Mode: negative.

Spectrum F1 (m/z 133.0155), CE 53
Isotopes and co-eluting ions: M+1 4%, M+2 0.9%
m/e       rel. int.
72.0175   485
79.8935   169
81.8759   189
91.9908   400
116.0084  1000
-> Ion formula probably C5HN4O-. A better scan would help confirm this. Much of the strong signal is not assigned to this ion. Observed at 7.4 min.

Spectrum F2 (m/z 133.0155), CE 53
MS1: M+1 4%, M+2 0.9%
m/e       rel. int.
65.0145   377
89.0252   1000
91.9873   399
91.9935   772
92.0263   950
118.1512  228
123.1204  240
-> Ion formula probably C5HN4O-. A better scan would help confirm this. Much of the strong signal is not assigned to this ion. Observed at 7.4 min.

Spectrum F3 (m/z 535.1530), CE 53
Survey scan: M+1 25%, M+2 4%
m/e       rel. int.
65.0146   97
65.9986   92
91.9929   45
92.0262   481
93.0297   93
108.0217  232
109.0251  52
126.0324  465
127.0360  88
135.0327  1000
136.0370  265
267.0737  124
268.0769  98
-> Ion formula probably C20H23N8O10-. Observed at 7.4 min.
Fragment ions: m/z 65.0146 C3HN2-; m/z 65.9986 C3NO-; m/z 92.0262 C4H2N3-; m/z 108.0217 C6H4O2-•; m/z 126.0324 C6H6O3-•; m/z 135.0327 C7H5NO2-•; m/z 267.0737 C10H11N4O5-
Ranked candidates for C10H12N4O5 [2M-H]-: Inosine, O=c1nc[nH]c2c1ncn2C1OC(CO)C(O)C1O, p=0.30; other, p=0.70

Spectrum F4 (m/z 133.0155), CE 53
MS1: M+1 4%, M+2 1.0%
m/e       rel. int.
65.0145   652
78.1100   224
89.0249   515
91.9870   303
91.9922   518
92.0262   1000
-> Ion formula probably C5HN4O-. A better scan would help confirm this. Much of the strong signal is not assigned to this ion. Observed at 7.4 min.

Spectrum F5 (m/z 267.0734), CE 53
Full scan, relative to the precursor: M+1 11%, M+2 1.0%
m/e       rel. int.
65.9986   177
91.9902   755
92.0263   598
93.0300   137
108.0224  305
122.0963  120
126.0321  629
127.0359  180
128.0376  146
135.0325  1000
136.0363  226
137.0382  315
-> [M-H]- of C10H12N4O5; best candidate, uncertain: Inosine, O=c1nc[nH]c2c1ncn2C1OC(CO)C(O)C1O. Likely class: Purine nucleosides. Observed at 7.4 min.
Fragment ions: m/z 65.9986 C3NO-; m/z 92.0263 C4H2N3-; m/z 108.0224 C6H4O2-•; m/z 126.0321 C6H6O3-•; m/z 135.0325 C7H5NO2-•
Ranked candidates for C10H12N4O5 [M-H]-: Inosine, O=c1nc[nH]c2c1ncn2C1OC(CO)C(O)C1O, p=0.70; 2-(hydroxymethyl)-5-(7H-purin-6-yloxy)oxolane-3,4-diol, OCC1OC(Oc2ncnc3nc[nH]c23)C(O)C1O, p=0.04; other, p=0.26

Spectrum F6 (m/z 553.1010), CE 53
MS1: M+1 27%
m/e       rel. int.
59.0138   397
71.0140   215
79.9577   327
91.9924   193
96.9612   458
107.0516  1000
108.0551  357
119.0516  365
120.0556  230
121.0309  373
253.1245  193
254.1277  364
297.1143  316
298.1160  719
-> Ion formula probably C24H25O13S-. Observed at 7.5 min.

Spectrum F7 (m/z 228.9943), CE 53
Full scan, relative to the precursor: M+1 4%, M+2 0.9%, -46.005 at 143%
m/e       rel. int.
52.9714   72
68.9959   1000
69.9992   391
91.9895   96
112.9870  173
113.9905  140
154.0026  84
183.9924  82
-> The ion is C4H3F6O4-. Likely class: Organooxygen compounds. A better scan would help confirm this. Observed at 7.5 min.
Fragment ions: m/z 68.9959 CF3-

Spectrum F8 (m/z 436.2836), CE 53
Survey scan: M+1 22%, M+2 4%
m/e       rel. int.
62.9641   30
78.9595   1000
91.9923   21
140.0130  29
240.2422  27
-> Ion formula probably C21H43NO6P-. A better scan would help confirm this. Observed at 7.7 min.
Fragment ions: m/z 78.9595 O3P-

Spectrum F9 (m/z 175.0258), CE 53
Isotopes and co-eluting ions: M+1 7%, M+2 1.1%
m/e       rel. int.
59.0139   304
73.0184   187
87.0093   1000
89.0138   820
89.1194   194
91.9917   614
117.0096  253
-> Ion formula probably C6H7O6-. Observed at 7.7 min.

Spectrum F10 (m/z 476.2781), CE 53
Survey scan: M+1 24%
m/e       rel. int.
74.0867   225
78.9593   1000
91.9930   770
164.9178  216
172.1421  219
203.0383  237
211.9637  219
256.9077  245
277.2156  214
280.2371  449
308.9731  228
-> The ion is C23H43NO7P-. A better scan would help confirm this. Much of the strong signal is not assigned to this ion. Observed at 7.7 min.

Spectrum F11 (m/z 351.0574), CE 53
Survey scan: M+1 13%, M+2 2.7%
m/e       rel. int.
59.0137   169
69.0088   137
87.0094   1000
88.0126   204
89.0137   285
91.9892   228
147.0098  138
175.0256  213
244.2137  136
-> Ion formula probably C12H15O12-. Observed at 7.8 min.
Fragment ions: m/z 59.0137 C2H3O2-; m/z 87.0094 C3H3O3-; m/z 175.0256 C6H7O6-

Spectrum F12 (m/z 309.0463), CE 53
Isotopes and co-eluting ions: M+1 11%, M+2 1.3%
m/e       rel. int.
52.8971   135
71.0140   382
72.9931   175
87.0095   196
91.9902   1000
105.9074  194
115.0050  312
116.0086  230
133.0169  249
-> Ion C10H13O11-, likely [M-H]- of C10H14O11; structure open. A better scan would help confirm this. Observed at 7.8 min.
Fragment ions: m/z 71.0140 C3H3O2-; m/z 72.9931 C2HO3-; m/z 87.0095 C3H3O3-

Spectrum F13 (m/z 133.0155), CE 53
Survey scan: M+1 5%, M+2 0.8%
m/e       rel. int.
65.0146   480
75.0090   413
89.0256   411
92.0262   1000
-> Ion formula probably C5HN4O-. Much of the strong signal is not assigned to this ion. Observed at 8.1 min.

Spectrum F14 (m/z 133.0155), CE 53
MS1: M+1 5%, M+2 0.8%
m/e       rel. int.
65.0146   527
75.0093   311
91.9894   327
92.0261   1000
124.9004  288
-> Ion formula probably C5HN4O-. A better scan would help confirm this. Much of the strong signal is not assigned to this ion. Observed at 8.1 min.

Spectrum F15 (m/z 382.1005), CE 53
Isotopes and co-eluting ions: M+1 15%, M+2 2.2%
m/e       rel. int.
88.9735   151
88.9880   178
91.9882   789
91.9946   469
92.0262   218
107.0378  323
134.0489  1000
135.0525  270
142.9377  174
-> Ion formula probably C14H16N5O8-. Observed at 8.1 min.

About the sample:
Source: Mus musculus
Mass spectrometer: Thermo Q Exactive Orbitrap
Study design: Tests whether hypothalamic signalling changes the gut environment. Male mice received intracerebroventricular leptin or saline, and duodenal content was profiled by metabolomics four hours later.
Treatment: intracerebroventricular leptin
Material: duodenum intestinal content
Dose: 3 µg per mouse
Time: 4 h after injection
Sample metadata: sample source: Intestinal content
Study: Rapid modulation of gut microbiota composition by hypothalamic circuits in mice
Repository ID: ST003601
